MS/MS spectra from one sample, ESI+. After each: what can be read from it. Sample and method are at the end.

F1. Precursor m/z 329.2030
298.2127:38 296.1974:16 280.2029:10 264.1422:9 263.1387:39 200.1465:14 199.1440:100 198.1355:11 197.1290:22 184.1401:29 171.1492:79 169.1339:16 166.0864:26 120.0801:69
Not annotated. Retention time: 5.8 min.

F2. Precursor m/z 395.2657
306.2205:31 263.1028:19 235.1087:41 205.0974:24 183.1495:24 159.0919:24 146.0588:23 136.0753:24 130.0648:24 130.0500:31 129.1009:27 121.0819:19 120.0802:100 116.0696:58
By mass alone: 116.0696 C5H10NO2+. Tentative formulas, best first: C25H35N2O2+ (score 0.49, explains 83%). Retention time: 5.8 min.

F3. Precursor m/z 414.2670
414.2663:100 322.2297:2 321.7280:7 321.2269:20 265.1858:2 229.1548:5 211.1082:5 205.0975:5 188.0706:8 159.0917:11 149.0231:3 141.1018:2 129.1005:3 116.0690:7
By mass alone: 116.0690 C5H10NO2+. Retention time: 5.9 min.

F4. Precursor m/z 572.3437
572.3443:53[C30H46N5O6+ precursor] 473.2746:100[C25H37N4O5+ (loss of C5H9NO)] 376.2257:33[C25H30NO2+] 360.1927:98[C19H26N3O4+] 263.1397:65 245.1272:36[C14H17N2O2+] 244.1273:35[C10H18N3O4+] 229.1541:48[C11H21N2O3+] 217.1332:41[C13H17N2O+] 197.1278:68[C10H17N2O2+] 169.1349:58 126.0552:33[C6H8NO2+] 120.0794:35 116.0698:96[C5H10NO2+]
[M+H]+ of C30H45N5O6; a weak lead is CC(C)CC(NC(=O)C(Cc1ccccc1)NC(=O)C1CCCN1C(=O)C1CCCN1C(=O)C(N)C(C)C)C(=O)O or something close to it. Confidence 0.50. Retention time: 5.9 min.
Possible structures for C30H45N5O6 [M+H]+ (probability): CC(C)CC(NC(=O)C(Cc1ccccc1)NC(=O)C1CCCN1C(=O)C1CCCN1C(=O)C(N)C(C)C)C(=O)O: 17%; CCC(C)C(NC(=O)C(Cc1ccccc1)NC(=O)C1CCCN1C(=O)C1CCCN1C(=O)C(N)C(C)C)C(=O)O (in silico): 3%; not listed: 80%

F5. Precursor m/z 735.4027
523.2551:29[C28H35N4O6+] 361.1949:24 360.1915:100 326.2076:61 263.1386:22 261.1248:20[C19H17O+] 245.1286:95 229.1546:48 217.1341:63[C13H17N2O+] 213.1599:36 213.1234:23 185.1649:32[C10H21N2O+] 136.0754:33[C8H10NO+] 116.0696:30[C5H10NO2+]
[M+H]+ of C39H54N6O8; a weak lead is CC(C)CC(N)C(=O)NC(C(=O)NC(Cc1ccc(O)cc1)C(=O)N1CCCC1C(=O)NC(Cc1ccccc1)C(=O)N1CCCC1C(=O)O)C(C)C or something close to it. Class: Polypeptides. Confidence 0.52. Retention time: 5.9 min.
Possible structures for C39H54N6O8 [M+H]+ (probability): CC(C)CC(N)C(=O)NC(C(=O)NC(Cc1ccc(O)cc1)C(=O)N1CCCC1C(=O)NC(Cc1ccccc1)C(=O)N1CCCC1C(=O)O)C(C)C: 29%; not listed: 71%

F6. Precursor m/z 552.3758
439.2915:36 365.2172:26[C18H29N4O4+] 337.2218:33[C17H29N4O3+] 326.2084:83[C16H28N3O4+] 312.1913:25[C15H26N3O4+] 239.1750:32 231.0983:100 230.1133:40 229.1547:88 211.1812:34[C12H23N2O+] 211.1440:48[C11H19N2O2+] 183.1487:54[C10H19N2O+] 136.0751:32[C8H10NO+] 116.0696:64[C5H10NO2+]
Likely formula C28H49N5O6 ([M+H]+, ion C28H50N5O6+). A better scan would help confirm this. Confidence 0.74. Retention time: 5.9 min.
Possible structures for C28H49N5O6 [M+H]+ (probability): CC(C)CC(N)C(=O)N1CCCC1C(=O)NC(CC(C)C)C(=O)N1CCCC1C(=O)NC(CC(C)C)C(=O)O: 8%; CCC(C)C(N)C(=O)N1CCCC1C(=O)NC(C(=O)N1CCCC1C(=O)NC(C(=O)O)C(C)CC)C(C)CC (in silico): 3%; not listed: 89%

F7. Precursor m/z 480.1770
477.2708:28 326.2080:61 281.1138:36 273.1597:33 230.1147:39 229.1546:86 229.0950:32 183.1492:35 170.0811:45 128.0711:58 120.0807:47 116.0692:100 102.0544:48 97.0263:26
By mass alone: 116.0692 C5H10NO2+, 102.0544 C4H8NO2+. Retention time: 5.9 min.

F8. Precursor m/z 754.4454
754.4467:17[C39H60N7O8+ precursor] 492.3174:4 395.2656:13 367.2701:4 361.1950:20 360.1917:100 297.1998:5 296.1968:32 264.1419:3 263.1388:24 198.1315:3 197.1283:29[C10H17N2O2+] 169.1337:12[C9H17N2O+]
Likely formula C39H59N7O8 ([M+H]+, ion C39H60N7O8+). Class: Polypeptides. Confidence 0.89. Retention time: 6.0 min.
Possible structures for C39H59N7O8 [M+H]+ (probability): CC(C)C(N)C(=O)N1CCCC1C(=O)NC(C(=O)NC(C(=O)N1CCCC1C(=O)N1CCCC1C(=O)NC(Cc1ccccc1)C(=O)O)C(C)C)C(C)C (in silico): 12%; not listed: 88%

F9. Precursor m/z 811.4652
811.4625:14[C41H63N8O9+ precursor] 452.2861:16 424.2930:10 361.1954:27 360.1922:100 353.2180:18 325.2249:12 263.1391:21 254.1497:16 245.1142:7 244.1292:10 230.1157:7 229.1541:10[C11H21N2O3+] 155.0808:9[C7H11N2O2+]
Tentative composition C41H63N8O9+. Confidence 0.76. Retention time: 6.0 min.

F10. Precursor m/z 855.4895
855.4915:20[C43H67N8O10+ precursor] 497.3159:8 496.3128:32 468.3185:5 398.2473:6 397.2445:28 369.2496:4 361.1952:21 360.1918:100 298.1761:20 296.1971:6 263.1389:18 199.1078:5[C9H15N2O3+] 197.1284:7[C10H17N2O2+]
[M+H]+ of C43H66N8O10; a weak lead is CC(C)C(NC(=O)C(NC(=O)C1CCCN1C(=O)C(N)C(C)O)C(C)C)C(=O)NC(C(=O)N1CCCC1C(=O)N1CCCC1C(=O)NC(Cc1ccccc1)C(=O)O)C(C)C or something close to it. Class: Polypeptides. Confidence 0.62. Retention time: 6.0 min.
Possible structures for C43H66N8O10 [M+H]+ (probability): CC(C)C(NC(=O)C(NC(=O)C1CCCN1C(=O)C(N)C(C)O)C(C)C)C(=O)NC(C(=O)N1CCCC1C(=O)N1CCCC1C(=O)NC(Cc1ccccc1)C(=O)O)C(C)C: 62%; not listed: 38%

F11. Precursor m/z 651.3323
441.2530:8 440.2505:37 423.1904:5[C17H31N2O10+] 343.1987:5 327.2100:5 326.2068:19 309.1453:10 230.1574:11 229.1550:100 212.1032:35 211.1432:5[C11H19N2O2+] 195.0768:5 184.1077:8[C8H14N3O2+] 167.0816:6[C8H11N2O2+]
Likely formula C30H46N6O10 ([M+H]+, ion C30H47N6O10+). A better scan would help confirm this. Confidence 0.89. Retention time: 6.1 min.

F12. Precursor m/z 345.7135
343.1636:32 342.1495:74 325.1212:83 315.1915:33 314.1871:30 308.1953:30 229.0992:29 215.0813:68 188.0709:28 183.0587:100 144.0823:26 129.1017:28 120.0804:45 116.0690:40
By mass alone: 116.0690 C5H10NO2+. Retention time: 6.1 min.

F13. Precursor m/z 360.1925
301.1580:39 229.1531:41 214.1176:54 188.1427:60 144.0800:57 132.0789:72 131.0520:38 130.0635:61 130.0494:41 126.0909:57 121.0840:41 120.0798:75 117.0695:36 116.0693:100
By mass alone: 121.0840 C5H13O3+, 116.0693 C5H10NO2+. Tentative formulas, best first: C16H30N3O4S+ (score 0.13, explains 100%). Retention time: 6.1 min.

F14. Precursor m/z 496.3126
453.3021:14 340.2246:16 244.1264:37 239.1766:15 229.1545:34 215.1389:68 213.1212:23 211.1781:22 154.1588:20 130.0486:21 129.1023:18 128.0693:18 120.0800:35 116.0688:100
By mass alone: 154.1588 C10H20N+, 116.0688 C5H10NO2+. Retention time: 6.1 min.

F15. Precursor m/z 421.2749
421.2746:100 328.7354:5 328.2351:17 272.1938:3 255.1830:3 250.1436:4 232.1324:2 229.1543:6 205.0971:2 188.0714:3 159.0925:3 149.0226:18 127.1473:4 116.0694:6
By mass alone: 127.1473 C9H19+, 116.0694 C5H10NO2+. Retention time: 6.1 min.

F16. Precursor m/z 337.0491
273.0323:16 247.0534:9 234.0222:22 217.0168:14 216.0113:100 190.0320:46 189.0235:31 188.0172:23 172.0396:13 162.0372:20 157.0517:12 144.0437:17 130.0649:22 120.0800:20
Precursor loses CH2O2 + H2O to 273.0323. Tentative formulas, best first: C14H14ClN4O2S+ (score 0.14, explains 97%); C10H13N2O11+ (score 0.12, explains 97%). Retention time: 6.1 min.

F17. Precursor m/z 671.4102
474.2785:31 473.2761:100[C25H37N4O5+] 376.2238:17 361.1966:12 360.1919:53 326.2067:7 279.1701:9 263.1385:20 245.1282:10 229.1539:11[C11H21N2O3+] 217.1336:10[C13H17N2O+] 199.1440:6[C10H19N2O2+] 126.0529:6[C6H8NO2+] 120.0801:10
[M+H]+ of C35H54N6O7; a weak lead is CC(C)CC(NC(=O)C(Cc1ccccc1)NC(=O)C1CCCN1C(=O)C1CCCN1C(=O)C(NC(=O)C(N)C(C)C)C(C)C)C(=O)O or something close to it. Class: Polypeptides. Confidence 0.56. Retention time: 6.2 min.
Possible structures for C35H54N6O7 [M+H]+ (probability): CC(C)CC(NC(=O)C(Cc1ccccc1)NC(=O)C1CCCN1C(=O)C1CCCN1C(=O)C(NC(=O)C(N)C(C)C)C(C)C)C(=O)O: 56%; CCC(C)C(NC(=O)C(Cc1ccccc1)NC(=O)C1CCCN1C(=O)C1CCCN1C(=O)C(NC(=O)C(N)C(C)C)C(C)C)C(=O)O (in silico): 5%; not listed: 39%

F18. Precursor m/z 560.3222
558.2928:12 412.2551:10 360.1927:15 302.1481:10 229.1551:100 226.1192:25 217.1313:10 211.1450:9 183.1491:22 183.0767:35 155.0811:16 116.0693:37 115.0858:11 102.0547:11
By mass alone: 116.0693 C5H10NO2+, 115.0858 C5H11N2O+, 102.0547 C4H8NO2+. Retention time: 6.2 min.

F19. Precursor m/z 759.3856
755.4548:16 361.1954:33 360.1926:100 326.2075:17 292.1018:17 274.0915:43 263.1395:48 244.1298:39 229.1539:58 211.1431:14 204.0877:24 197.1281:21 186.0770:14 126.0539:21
No annotation. Retention time: 6.2 min.

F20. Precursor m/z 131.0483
105.0432:26 104.0556:12 103.0531:100[C8H7+ (loss of CO)] 102.0458:14 95.0477:22
[M+H-H2O]+ of C9H8O2; best candidate, uncertain: Cinnamic acid, O=C(O)C=Cc1ccccc1. Class: Cinnamic acids and derivatives. Confidence 0.68. Retention time: 6.2 min.
Possible structures for C9H8O2 [M+H-H2O]+ (probability): Cinnamic acid, O=C(O)C=Cc1ccccc1: 68%; not listed: 32%

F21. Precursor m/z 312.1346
312.1338:41[C17H18N3O3+ precursor] 296.1128:14 295.1087:100[C17H15N2O3+ (loss of NH3)] 205.0161:37 188.0709:18[C11H10NO2+] 180.0852:16 156.0802:65[C11H10N+] 146.0594:13[C9H8NO+] 143.0154:13 131.0486:56[C9H7O+] 129.0686:15[C10H9+] 118.0644:15[C8H8N+] 105.0325:13[C7H5O+] 103.0538:32[C8H7+]
Tentative composition C17H18N3O3+. A better scan would help confirm this. Confidence 0.86. Retention time: 6.2 min.

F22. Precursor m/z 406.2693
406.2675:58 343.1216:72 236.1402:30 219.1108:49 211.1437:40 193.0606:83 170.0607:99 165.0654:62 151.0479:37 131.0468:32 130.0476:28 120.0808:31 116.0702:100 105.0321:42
By mass alone: 116.0702 C5H10NO2+. Retention time: 6.2 min.

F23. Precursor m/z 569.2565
551.2472:21[C27H36N4NaO7+ (loss of H2O)] 360.1909:36 326.2114:14 316.1662:15 263.1395:30 230.1579:12 230.1136:14 229.1553:100 217.1369:12 211.1442:19 197.0922:37 183.1484:23[C10H19N2O+] 120.0793:21 116.0696:59[C5H10NO2+]
Tentative composition C27H38N4NaO8+. This ion alone may not settle the call. Confidence 0.71. Retention time: 6.3 min.

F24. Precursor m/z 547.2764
326.2066:12 255.1125:21 244.1314:12[C15H18NO2+] 230.1579:10 229.1552:100 217.1371:8 183.1497:13[C10H19N2O+] 136.0741:13[C8H10NO+] 129.1005:8[C6H13N2O+] 126.0551:17[C6H8NO2+] 122.0794:16[C4H12NO3+] 120.0800:25 116.0696:31[C5H10NO2+] 110.0709:11[C5H8N3+]
Likely formula C27H38N4O8 ([M+H]+, ion C27H39N4O8+). A better scan would help confirm this. Confidence 0.74. Retention time: 6.3 min.

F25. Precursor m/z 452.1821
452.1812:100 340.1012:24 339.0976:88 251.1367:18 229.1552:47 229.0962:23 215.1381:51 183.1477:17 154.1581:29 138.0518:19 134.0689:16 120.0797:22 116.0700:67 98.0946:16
By mass alone: 154.1581 C10H20N+, 116.0700 C5H10NO2+, 98.0946 C6H12N+. Tentative formulas, best first: C21H30N3O6S+ (score 0.09, explains 100%). Retention time: 6.3 min.

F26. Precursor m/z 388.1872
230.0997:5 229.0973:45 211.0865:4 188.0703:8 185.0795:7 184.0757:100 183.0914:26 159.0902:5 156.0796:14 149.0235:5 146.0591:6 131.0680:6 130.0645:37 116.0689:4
Tentative formulas, best first: C17H30N3O5S+ (score 0.12, explains 100%); C18H31NO6P+ (score 0.11, explains 96%). Retention time: 6.3 min.

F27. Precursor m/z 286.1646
178.0869:69 153.1286:27 135.1170:72[C10H15+] 133.0610:73 132.0799:51[C9H10N+] 130.0645:23[C9H8N+] 116.0323:64[C4H6NO3+] 111.1164:27[C8H15+] 107.0841:100[C8H11+] 105.0688:45[C8H9+] 99.0060:83[C4H3O3+] 98.0220:44[C4H4NO2+] 97.0631:44[C6H9O+] 95.0838:27[C7H11+]
Tentative composition C14H24NO5+. This ion alone may not settle the call. Confidence 0.80. Retention time: 6.4 min.

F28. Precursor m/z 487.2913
487.2910:24[C26H39N4O5+ precursor] 375.2098:9 374.2067:36 274.1634:8 273.1601:51[C16H21N2O2+] 257.1285:14 246.1688:6 245.1648:47[C15H21N2O+] 229.1337:26[C14H17N2O+] 216.1410:10 215.1389:100 189.1464:8 188.1432:57[C13H18N+] 132.0799:41[C9H10N+]
Likely formula C26H38N4O5 ([M+H]+, ion C26H39N4O5+). Confidence 0.77. Retention time: 6.4 min.

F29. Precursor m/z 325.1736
325.1727:77[C14H26N2NaO5+ precursor] 310.1071:12 308.1460:39[C14H23NNaO5+ (loss of NH3)] 297.1476:8 236.1615:16 187.0386:12 171.0079:11 169.0283:20 155.0418:100[C4H8N2NaO3+] 127.0168:15 120.0806:7 109.9898:14 105.0324:7[C7H5O+] 97.9900:13
Likely formula C14H26N2O5 ([M+Na]+, ion C14H26N2NaO5+). A better scan would help confirm this. Confidence 0.83. Retention time: 6.4 min.
Possible structures for C14H26N2O5 [M+Na]+ (probability): 3-hydroxydecanoyl asparagine, CCCCCCCC(O)CC(=O)NC(CC(N)=O)C(=O)O (in silico): 12%; not listed: 88%

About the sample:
Source: Photorhabdus or Xenorhabdus
MS platform: impact
Preparation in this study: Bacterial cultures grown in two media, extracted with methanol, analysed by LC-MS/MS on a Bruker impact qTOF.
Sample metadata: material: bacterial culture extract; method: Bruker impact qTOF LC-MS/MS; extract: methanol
Title: PhotoXeno Thai screen
Repository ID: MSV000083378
